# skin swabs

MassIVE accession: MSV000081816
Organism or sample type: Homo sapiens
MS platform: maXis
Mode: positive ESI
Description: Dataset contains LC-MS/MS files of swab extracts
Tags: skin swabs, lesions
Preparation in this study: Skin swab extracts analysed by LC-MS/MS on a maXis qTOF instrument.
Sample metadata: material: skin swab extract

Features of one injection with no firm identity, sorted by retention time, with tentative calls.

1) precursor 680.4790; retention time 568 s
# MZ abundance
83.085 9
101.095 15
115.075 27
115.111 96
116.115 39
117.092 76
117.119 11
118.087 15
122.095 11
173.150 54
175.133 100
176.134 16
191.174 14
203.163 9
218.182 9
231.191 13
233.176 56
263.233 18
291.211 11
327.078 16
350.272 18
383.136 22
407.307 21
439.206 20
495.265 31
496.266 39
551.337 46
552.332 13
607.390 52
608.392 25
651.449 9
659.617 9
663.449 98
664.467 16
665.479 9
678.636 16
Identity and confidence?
Best ion formula, uncertain: C42H67NO4P+.
Annotated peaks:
83.085 = C6H11+
101.095 = C6H13O+
115.111 = C7H15O+
383.136 = C22H24O4P+
439.206 = C26H32O4P+
495.265 = C30H40O4P+
496.266 = C29H39NO4P+
607.390 = C38H56O4P+ loss of C4H11N
651.449 = C41H64O4P+ loss of CH3N
663.449 = C42H64O4P+ loss of NH3

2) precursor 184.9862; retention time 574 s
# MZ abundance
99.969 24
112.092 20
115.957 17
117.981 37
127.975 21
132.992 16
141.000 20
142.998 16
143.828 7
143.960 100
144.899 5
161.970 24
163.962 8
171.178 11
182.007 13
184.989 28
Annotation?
Reads as inorganic or metal-containing ion. This scan alone may not settle the call.

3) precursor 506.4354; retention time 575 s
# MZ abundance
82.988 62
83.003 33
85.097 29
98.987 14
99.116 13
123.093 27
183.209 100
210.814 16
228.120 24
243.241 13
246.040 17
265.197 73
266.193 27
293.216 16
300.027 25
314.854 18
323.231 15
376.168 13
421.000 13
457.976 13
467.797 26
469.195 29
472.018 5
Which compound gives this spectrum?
Low-mass fragments fit 123.093 C7H11N2+, 99.116 C7H15+.

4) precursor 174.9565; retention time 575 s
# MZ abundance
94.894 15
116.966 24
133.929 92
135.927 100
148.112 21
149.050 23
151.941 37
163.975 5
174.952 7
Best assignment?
Reads as inorganic or metal-containing ion.

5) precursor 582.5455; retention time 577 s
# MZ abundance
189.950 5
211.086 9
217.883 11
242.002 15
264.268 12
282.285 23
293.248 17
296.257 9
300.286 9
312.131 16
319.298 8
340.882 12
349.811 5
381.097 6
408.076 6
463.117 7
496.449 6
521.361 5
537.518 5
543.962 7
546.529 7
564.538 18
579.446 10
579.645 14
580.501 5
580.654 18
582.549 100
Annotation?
Best ion formula, uncertain: C36H72NO4+.

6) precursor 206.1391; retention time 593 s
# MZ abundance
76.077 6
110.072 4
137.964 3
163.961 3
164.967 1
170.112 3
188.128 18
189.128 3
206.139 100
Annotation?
Tentatively Dexpanthenol, CC(C)(CO)C(O)C(=O)NCCCO or a related isomer (C9H19NO4, [M+H]+).
Annotated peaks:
76.077 = C3H10NO+
188.128 = C9H18NO3+ loss of H2O
206.139 = precursor
Ranked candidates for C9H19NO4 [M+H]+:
Dexpanthenol, CC(C)(CO)C(O)C(=O)NCCCO: 0.32
2,4-dihydroxy-N-(3-hydroxypropyl)-2,3-dimethylbutanamide, CC(CO)C(C)(O)C(=O)NCCCO: 0.06
CC(O)CNC(=O)C(O)C(C)(C)CO (in silico): 0.03
other: 0.59

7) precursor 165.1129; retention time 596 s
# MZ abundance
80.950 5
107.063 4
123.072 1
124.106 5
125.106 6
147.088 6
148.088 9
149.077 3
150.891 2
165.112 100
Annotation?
The ion is C8H13N4+. This scan alone may not settle the call.

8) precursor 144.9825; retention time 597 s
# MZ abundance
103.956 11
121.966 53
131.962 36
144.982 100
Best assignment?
Reads as chromium adduct ion (CrC2H7NO3+). This scan alone may not settle the call.
